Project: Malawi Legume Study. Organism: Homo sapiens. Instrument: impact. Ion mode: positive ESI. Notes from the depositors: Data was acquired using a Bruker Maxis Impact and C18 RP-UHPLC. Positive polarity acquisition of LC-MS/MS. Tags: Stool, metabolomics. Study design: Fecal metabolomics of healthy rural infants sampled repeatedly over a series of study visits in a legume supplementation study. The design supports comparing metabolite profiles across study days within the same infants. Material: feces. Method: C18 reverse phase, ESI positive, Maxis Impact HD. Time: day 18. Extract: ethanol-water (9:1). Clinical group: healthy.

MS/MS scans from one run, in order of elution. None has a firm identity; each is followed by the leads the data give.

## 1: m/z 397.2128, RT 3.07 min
83.088 7
126.094 7
184.065 5
198.094 9
254.126 5
272.129 100 C16H18NO3+
273.129 15 C20H17O+
309.004 6
346.259 4
397.209 29 precursor
Annotation: Ion C23H29N2O4+, likely [M+H]+ of C23H28N2O4; structure open. (p = 0.83)

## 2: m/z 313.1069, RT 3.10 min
95.086 11 C7H11+
149.060 9 C9H9O2+
179.087 7 C14H11+
225.091 7 C15H13O2+ (loss of C3H4O3)
249.092 8 C17H13O2+ (loss of CH2O2 + H2O)
267.101 33 C17H15O3+ (loss of CH2O2)
268.114 9
295.047 15
295.096 100 C18H15O4+ (loss of H2O)
296.101 20
Annotation: Ion C18H17O5+, likely [M+H]+ of C18H16O5; structure open. (p = 0.82)

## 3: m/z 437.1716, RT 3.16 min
236.041 5
306.050 9
316.065 6
318.050 10
348.084 5 C20H14NO5+ (loss of C4H11NO)
378.100 36 C21H16NO6+ (loss of C3H9N)
420.146 12 C24H22NO6+ (loss of NH3)
421.145 7
422.154 9
437.171 100 precursor
Annotation: Best ion formula, uncertain: C24H25N2O6+. This scan alone may not settle the call. (p = 0.67)

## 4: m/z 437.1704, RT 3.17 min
130.054 6
233.059 7 C16H9O2+
318.045 13
328.991 7
366.095 9 C20H16NO6+ (loss of C4H9N)
378.097 37 C21H16NO6+ (loss of C3H9N)
379.099 10
420.141 28 C24H22NO6+ (loss of NH3)
424.463 6
437.169 100 precursor
Annotation: Best ion formula, uncertain: C24H25N2O6+. This scan alone may not settle the call. (p = 0.67)

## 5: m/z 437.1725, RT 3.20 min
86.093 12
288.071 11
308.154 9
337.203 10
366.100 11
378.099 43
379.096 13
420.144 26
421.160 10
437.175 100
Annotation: Best ion formula, uncertain: C24H25N2O6+. This scan alone may not settle the call.

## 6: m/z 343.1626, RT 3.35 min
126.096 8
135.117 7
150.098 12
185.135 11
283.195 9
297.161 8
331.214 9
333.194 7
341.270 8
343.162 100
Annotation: Best ion formula, uncertain: C19H23N2O4+. This scan alone may not settle the call.

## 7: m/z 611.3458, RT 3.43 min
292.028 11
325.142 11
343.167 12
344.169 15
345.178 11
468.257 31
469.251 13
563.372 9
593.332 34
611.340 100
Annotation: Best ion formula, uncertain: C33H47N4O7+. This scan alone may not settle the call.

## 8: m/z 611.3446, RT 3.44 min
231.110 11 C8H15N4O4+
343.160 10 C14H23N4O6+
344.165 20 C23H22NO2+
345.180 20
347.127 12 C22H19O4+
468.248 67 C26H34N3O5+
469.253 27
521.728 11
593.334 36 C33H45N4O6+ (loss of H2O)
611.345 100 precursor
Annotation: Ion C33H47N4O7+, likely [M+H]+ of C33H46N4O7; structure open. Class: Tetrapyrroles and derivatives. This scan alone may not settle the call. (p = 0.89)

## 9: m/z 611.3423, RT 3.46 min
166.067 11 C12H8N+
190.094 12
257.168 11
301.154 15 C17H21N2O3+
343.164 22
344.172 43 C16H26NO7+
468.250 45
486.270 12
593.341 30
611.345 100 precursor
Annotation: Ion C33H47N4O7+, likely [M+H]+ of C33H46N4O7; structure open. Class: Tetrapyrroles and derivatives. This scan alone may not settle the call. (p = 0.86)

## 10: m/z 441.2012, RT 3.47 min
145.027 17
177.054 100 C10H9O3+
177.179 8
178.059 7
248.126 7
265.154 36 C14H21N2O3+
266.159 11
289.140 9 C12H21N2O6+
439.177 15
441.206 28 precursor
Annotation: Likely Diferuloyl putrescine, COc1cc(C=CC(=O)NCCCCNC(=O)C=Cc2ccc(O)c(OC)c2)ccc1O or a close isomer (C24H28N2O6, [M+H]+). Class: Cinnamic acids and derivatives. (p = 0.75).
Chance of each structure for C24H28N2O6 [M+H]+: Diferuloyl putrescine, COc1cc(C=CC(=O)NCCCCNC(=O)C=Cc2ccc(O)c(OC)c2)ccc1O (0.43) | COc1ccc(C=CC(=O)NCCCCNC(=O)C=Cc2ccc(OC)c(O)c2)cc1O (0.03) | something else (0.54)

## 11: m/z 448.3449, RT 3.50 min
161.134 30 C12H17+
164.032 8
175.034 9
180.132 8
225.140 9
273.224 30
387.073 29
430.331 82 C27H44NO3+ (loss of H2O)
431.331 25
448.340 100 precursor
Annotation: Best ion formula, uncertain: C27H46NO4+. Class: Steroids and steroid derivatives. (p = 0.77)

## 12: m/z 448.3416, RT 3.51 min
128.071 10 C6H10NO2+
161.133 15 C12H17+
273.216 14
369.066 25
387.076 26
430.330 100 C27H44NO3+ (loss of H2O)
431.333 27
432.339 9
446.265 8
448.344 84 precursor
Annotation: Best ion formula, uncertain: C27H46NO4+. Class: Steroids and steroid derivatives. (p = 0.81)

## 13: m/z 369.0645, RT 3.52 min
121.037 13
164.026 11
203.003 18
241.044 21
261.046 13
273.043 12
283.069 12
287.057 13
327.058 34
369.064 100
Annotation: No annotation.

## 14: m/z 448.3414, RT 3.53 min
161.134 4
255.212 4
273.223 11 C19H29O+
369.062 9
387.076 17
428.330 3
430.331 100 C27H44NO3+ (loss of H2O)
431.334 28
432.341 3
448.341 61 precursor
Annotation: Composition C27H46NO4+; not identified further. Class: Steroids and steroid derivatives. This scan alone may not settle the call. (p = 0.97)

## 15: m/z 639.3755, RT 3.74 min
289.152 12 C11H21N4O5+
344.172 32 C16H26NO7+
468.252 70 C26H34N3O5+
469.255 33
579.071 10
593.338 77 C33H45N4O6+ (loss of C2H6O)
593.990 10
594.340 27
595.342 14 C34H47N2O7+ (loss of CH4N2)
639.373 100 precursor
Annotation: Ion C35H51N4O7+, likely [M+H]+ of C35H50N4O7; structure open. Class: Tetrapyrroles and derivatives. This scan alone may not settle the call. (p = 0.87)

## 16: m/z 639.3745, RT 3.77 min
301.154 16 C17H21N2O3+
343.167 19
344.171 42 C16H26NO7+
345.183 17
362.682 15
468.253 90 C26H34N3O5+
469.251 43
593.339 100
594.333 56
639.374 86 precursor
Annotation: Ion C35H51N4O7+, likely [M+H]+ of C35H50N4O7; structure open. Class: Tetrapyrroles and derivatives. (p = 0.87)

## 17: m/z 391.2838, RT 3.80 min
147.121 11
213.165 8 C16H21+
227.180 8 C17H23+
337.247 10
355.262 100 C24H35O2+ (loss of 2 H2O)
356.269 12
373.272 72 C24H37O3+ (loss of H2O)
374.277 15
389.256 8
391.282 25 precursor
Annotation: Ion C24H39O4+, likely [M+H]+ of C24H38O4; structure open. Class: Steroids and steroid derivatives. (p = 0.82)

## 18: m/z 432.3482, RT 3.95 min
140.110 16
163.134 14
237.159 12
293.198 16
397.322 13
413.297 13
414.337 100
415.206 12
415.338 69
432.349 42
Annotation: Composition C27H46NO3+; not identified further.

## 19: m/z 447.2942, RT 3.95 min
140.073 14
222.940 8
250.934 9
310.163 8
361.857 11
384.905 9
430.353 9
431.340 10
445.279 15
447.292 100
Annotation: Best ion formula, uncertain: C21H44NaO8+. This ion alone may not settle the call.

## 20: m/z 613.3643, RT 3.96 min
137.059 5 C8H9O2+
139.096 5
177.049 5 C5H9N2O5+
180.101 100 C10H14NO2+
181.106 12
237.034 6
305.185 28 C17H25N2O3+
360.944 6
463.153 6
523.299 6
Annotation: Best ion formula, uncertain: C33H49N4O7+. This scan alone may not settle the call. (p = 0.60)

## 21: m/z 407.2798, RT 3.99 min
145.101 13 C11H13+
243.140 13
245.154 16 C16H21O2+
325.255 44 C23H33O+ (loss of CH6O4)
353.247 68 C24H33O2+ (loss of 3 H2O)
354.245 17
371.256 49 C24H35O3+ (loss of 2 H2O)
389.268 100 C24H37O4+ (loss of H2O)
390.267 30
407.278 15 precursor
Annotation: [M+H]+ of C24H38O5; best candidate, uncertain: 3-alpha-7-beta-12-keto, CC(CCC(=O)O)C1CCC2C3C(O)CC4CC(O)CCC4(C)C3CC(=O)C12C. Class: Steroids and steroid derivatives. (p = 0.55).
Chance of each structure for C24H38O5 [M+H]+: 3-alpha-7-beta-12-keto, CC(CCC(=O)O)C1CCC2C3C(O)CC4CC(O)CCC4(C)C3CC(=O)C12C (0.55) | 3alpha,12beta-Dihydroxy-11-oxo-5beta-cholan-24-oic Acid, CC(CCC(=O)O)C1CCC2C3CCC4CC(O)CCC4(C)C3C(=O)C(O)C12C (0.05) | CC(CCC(=O)O)C1CC(=O)C2C3CCC4CC(O)CCC4(C)C3CC(O)C12C (0.04) | something else (0.36)

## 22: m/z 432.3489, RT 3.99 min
161.133 14 C12H17+
162.129 9 C11H16N+
255.213 9 C19H27+
331.212 9
331.993 7
386.307 10 C25H40NO2+ (loss of C2H6O)
414.339 69 C27H44NO2+ (loss of H2O)
415.335 14
430.272 11
432.347 100 precursor
Annotation: Best ion formula, uncertain: C27H46NO3+. (p = 0.83)

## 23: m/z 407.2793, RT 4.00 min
197.130 25
307.241 26 C23H31+
325.255 48
335.236 30 C24H31O+ (loss of H8O4)
353.246 71 C24H33O2+ (loss of 3 H2O)
354.252 25
371.258 57 C24H35O3+ (loss of 2 H2O)
389.266 100 C24H37O4+ (loss of H2O)
390.275 30
407.279 26 precursor
Annotation: Likely 3-alpha-7-beta-12-keto, CC(CCC(=O)O)C1CCC2C3C(O)CC4CC(O)CCC4(C)C3CC(=O)C12C or a close isomer (C24H38O5, [M+H]+). Class: Steroids and steroid derivatives. (p = 0.76).
Chance of each structure for C24H38O5 [M+H]+: 3-alpha-7-beta-12-keto, CC(CCC(=O)O)C1CCC2C3C(O)CC4CC(O)CCC4(C)C3CC(=O)C12C (0.24) | CC(CCC(=O)O)C1CCC2C3C(=O)CC4CC(O)CCC4(C)C3C(O)CC12C (0.09) | 3alpha,12beta-Dihydroxy-11-oxo-5beta-cholan-24-oic Acid, CC(CCC(=O)O)C1CCC2C3CCC4CC(O)CCC4(C)C3C(=O)C(O)C12C (0.08) | CC(CCC(=O)O)C1CC(=O)C2C3CCC4CC(O)CCC4(C)C3CC(O)C12C (0.03) | something else (0.56)

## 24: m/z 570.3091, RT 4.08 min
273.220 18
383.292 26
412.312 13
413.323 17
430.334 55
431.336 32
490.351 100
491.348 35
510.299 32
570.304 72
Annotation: Losses from the precursor: SO3 to 490.351.

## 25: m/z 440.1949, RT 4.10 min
145.028 32 C9H5O2+
170.039 13
177.054 100 C10H9O3+
178.057 12
179.066 11
293.038 10
323.097 13
325.105 11 C19H17O5+
351.088 15
413.201 10
Annotation: Best ion formula, uncertain: C21H30NO9+. This scan alone may not settle the call. (p = 0.68)

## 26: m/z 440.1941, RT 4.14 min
145.028 14 C9H5O2+
145.100 7
149.056 7
177.056 100 C10H9O3+
179.063 10
265.052 9
293.047 10
308.067 12
325.104 7
401.309 7
Annotation: Best ion formula, uncertain: C21H30NO9+. This scan alone may not settle the call. (p = 0.69)

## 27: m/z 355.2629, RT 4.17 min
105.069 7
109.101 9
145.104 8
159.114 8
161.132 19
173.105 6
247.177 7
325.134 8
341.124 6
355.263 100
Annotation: Best ion formula, uncertain: C24H35O2+. Possibly formed in the source.

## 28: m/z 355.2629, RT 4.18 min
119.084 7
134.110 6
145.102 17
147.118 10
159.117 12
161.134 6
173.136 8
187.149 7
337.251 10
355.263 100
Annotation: Composition C24H35O2+; not identified further. Possibly formed in the source.

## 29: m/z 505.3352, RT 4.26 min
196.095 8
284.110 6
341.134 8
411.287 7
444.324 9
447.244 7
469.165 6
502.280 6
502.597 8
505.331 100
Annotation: Composition C24H50NaO9+; not identified further. This ion alone may not settle the call.

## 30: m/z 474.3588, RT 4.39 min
149.096 19 C10H13O+
159.119 12
161.134 40 C12H17+
255.213 30 C19H27+
273.218 19
414.334 100 C27H44NO2+ (loss of C2H4O2)
415.339 15
417.141 12
429.959 13
474.356 98 precursor
Annotation: Best ion formula, uncertain: C29H48NO4+. Class: Steroids and steroid derivatives. (p = 0.83)

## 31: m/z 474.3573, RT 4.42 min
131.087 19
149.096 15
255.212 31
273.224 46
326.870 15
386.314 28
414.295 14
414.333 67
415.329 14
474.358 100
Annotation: Composition C29H48NO4+; not identified further. This scan alone may not settle the call.

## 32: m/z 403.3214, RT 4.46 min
129.087 14
130.096 15
201.160 15
239.184 12
349.289 15 C26H37+ (loss of 3 H2O)
367.299 24 C26H39O+ (loss of 2 H2O)
368.307 15
385.309 100 C26H41O2+ (loss of H2O)
386.315 29
403.321 73 precursor
Annotation: Best ion formula, uncertain: C26H43O3+. (p = 0.87).
Chance of each structure: CC(CCCC(C)(C)O)C1CCC2C(=CC=C3CC(O)CCC3=O)CCCC21C as [M+H]+ (0.06) | CC(CCCC(C)(C)O)C1CCC2C(=CC=C3CC(O)C(O)C(O)C3)CCCC21C as [M+H-H2O]+ (0.04) | CC(CCCC(C)(C)O)C1CCC2C(C=CC3=CC(O)CC(O)C3)=CCCC21C as [M+H]+ (0.04) | something else (0.86)

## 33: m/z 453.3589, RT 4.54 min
143.107 13 C8H15O2+
159.119 9
173.137 12
381.316 70 C27H41O+ (loss of H8O4)
382.329 11
399.327 100 C27H43O2+ (loss of 3 H2O)
400.330 44
401.331 15
417.338 50 C27H45O3+ (loss of 2 H2O)
418.339 23
Annotation: [M+H]+ of C27H48O5; a weak lead is 5beta-cholestane-3alpha,7alpha,12alpha,24,26-pentol, CC(CO)C(O)CCC(C)C1CCC2C3C(O)CC4CC(O)CCC4(C)C3CC(O)C12C or something close to it. Class: Steroids and steroid derivatives. (p = 0.63)

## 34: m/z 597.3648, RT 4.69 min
180.102 100 C10H14NO2+
181.105 13
303.171 6 C17H23N2O3+
305.185 68 C17H25N2O3+
306.187 13
595.353 4
597.363 14 precursor
Annotation: [M+H]+ of C33H48N4O6, probably Stercobilinogen, CCC1C(=O)NC(Cc2[nH]c(Cc3[nH]c(CC4NC(=O)C(C)C4CC)c(C)c3CCC(=O)O)c(CCC(=O)O)c2C)C1C. Class: Tetrapyrroles and derivatives. (p = 0.72).
Chance of each structure for C33H48N4O6 [M+H]+: Stercobilinogen, CCC1C(=O)NC(Cc2[nH]c(Cc3[nH]c(CC4NC(=O)C(C)C4CC)c(C)c3CCC(=O)O)c(CCC(=O)O)c2C)C1C (0.72) | something else (0.28)
